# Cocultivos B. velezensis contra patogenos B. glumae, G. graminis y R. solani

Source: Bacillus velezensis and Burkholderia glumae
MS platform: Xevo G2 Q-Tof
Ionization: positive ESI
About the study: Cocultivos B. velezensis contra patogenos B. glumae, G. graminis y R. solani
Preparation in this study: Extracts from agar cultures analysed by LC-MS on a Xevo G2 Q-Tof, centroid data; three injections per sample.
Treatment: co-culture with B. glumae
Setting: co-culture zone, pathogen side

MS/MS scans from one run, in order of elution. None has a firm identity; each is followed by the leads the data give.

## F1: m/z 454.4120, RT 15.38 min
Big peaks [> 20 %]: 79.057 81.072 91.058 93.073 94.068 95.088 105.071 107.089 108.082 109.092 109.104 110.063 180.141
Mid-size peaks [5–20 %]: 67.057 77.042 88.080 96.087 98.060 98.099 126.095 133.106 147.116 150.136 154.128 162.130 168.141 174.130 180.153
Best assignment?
No confident match or formula.

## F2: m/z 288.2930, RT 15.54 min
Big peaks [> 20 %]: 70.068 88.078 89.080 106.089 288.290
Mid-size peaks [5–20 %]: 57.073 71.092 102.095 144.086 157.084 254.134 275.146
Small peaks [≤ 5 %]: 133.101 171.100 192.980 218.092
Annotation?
Best ion formula, uncertain: C17H38NO2+. Much of the strong signal is not assigned to this ion.

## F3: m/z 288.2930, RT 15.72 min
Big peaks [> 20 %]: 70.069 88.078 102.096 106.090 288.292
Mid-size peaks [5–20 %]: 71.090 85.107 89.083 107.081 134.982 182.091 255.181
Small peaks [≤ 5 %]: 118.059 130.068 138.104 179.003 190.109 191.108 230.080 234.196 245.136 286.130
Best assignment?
Best ion formula, uncertain: C17H38NO2+. Much of the strong signal is not assigned to this ion.

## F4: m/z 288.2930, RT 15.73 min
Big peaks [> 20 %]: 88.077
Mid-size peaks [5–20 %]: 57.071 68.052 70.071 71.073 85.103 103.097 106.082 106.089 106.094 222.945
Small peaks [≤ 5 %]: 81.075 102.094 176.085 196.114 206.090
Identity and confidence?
Best ion formula, uncertain: C17H38NO2+. Estimated probability 0.83.
Possible structures for C17H34O2 [M+NH4]+ (probability): 7% FA 17:0, CCCCCCCCCCCCCCCCC(=O)O; 7% Methyl hexadecanoate, CCCCCCCCCCCCCCCC(=O)OC; 86% none of these
Peaks: 57.071 = C4H9+; 88.077 = C4H10NO+

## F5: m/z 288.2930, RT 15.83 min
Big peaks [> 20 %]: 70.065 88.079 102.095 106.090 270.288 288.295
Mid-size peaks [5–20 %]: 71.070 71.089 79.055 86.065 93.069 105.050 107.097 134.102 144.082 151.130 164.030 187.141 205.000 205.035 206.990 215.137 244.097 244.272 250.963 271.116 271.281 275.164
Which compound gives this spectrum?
Best ion formula, uncertain: C17H38NO2+. Much of the strong signal is not assigned to this ion.

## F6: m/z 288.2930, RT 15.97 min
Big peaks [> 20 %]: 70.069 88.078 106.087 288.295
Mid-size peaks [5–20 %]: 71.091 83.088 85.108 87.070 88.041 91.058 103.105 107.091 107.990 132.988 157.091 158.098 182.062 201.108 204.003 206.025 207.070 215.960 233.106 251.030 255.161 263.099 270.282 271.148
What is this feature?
Mass differences fit H2O to 270.282.

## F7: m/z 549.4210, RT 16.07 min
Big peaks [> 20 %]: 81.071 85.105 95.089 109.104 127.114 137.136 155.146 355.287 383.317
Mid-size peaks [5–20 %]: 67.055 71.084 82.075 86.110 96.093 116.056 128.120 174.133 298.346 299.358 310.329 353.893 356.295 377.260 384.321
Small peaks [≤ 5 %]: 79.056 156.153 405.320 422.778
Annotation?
Small ions: 81.071 C6H9+, 67.055 C5H7+.

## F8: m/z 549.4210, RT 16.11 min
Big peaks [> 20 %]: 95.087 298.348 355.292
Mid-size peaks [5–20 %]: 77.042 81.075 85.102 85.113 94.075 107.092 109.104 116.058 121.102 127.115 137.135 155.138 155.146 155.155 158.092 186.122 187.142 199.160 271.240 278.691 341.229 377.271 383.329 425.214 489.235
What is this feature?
Small ions: 155.155 C9H19N2+, 121.102 C9H13+, 85.102 C6H13+.

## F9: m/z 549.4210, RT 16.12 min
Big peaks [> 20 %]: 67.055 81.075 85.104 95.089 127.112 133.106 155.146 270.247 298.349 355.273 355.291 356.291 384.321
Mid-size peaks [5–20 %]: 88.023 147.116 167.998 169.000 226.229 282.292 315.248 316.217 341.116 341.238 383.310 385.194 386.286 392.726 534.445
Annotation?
Small ions: 67.055 C5H7+.

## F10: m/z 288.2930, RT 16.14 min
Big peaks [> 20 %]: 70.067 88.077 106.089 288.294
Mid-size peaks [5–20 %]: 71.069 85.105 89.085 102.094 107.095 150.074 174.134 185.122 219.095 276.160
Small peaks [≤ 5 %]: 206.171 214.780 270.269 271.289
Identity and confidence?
Best ion formula, uncertain: C17H38NO2+. Much of the strong signal is not assigned to this ion.

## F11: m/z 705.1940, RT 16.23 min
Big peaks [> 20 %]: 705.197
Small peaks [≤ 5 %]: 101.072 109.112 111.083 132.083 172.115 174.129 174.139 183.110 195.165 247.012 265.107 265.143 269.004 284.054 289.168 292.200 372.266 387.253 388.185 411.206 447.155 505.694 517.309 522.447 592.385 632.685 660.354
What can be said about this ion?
Small ions: 174.129 C12H16N+, 101.072 C4H9N2O+.

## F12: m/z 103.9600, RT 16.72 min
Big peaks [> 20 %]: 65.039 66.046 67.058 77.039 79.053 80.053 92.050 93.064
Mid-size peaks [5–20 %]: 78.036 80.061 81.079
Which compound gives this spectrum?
Not annotated.
